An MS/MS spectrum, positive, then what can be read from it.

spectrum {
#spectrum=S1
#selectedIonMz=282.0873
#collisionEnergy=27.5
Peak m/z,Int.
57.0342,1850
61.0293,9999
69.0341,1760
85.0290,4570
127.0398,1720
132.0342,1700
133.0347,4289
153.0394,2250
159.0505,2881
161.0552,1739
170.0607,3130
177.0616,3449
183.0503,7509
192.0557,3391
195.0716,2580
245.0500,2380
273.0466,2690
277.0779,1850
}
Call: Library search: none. No formula scored well. Fragments with one fitting formula: 127.0398 C6H7O3+, 85.0290 C4H5O2+, 69.0341 C4H5O+.

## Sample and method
Species named by the depositors: Calystegia hederacea
Acquired on: Q Exactive
Project: Reference metabolome of Calystegia hederacea, several tissues, redundant spectra removed
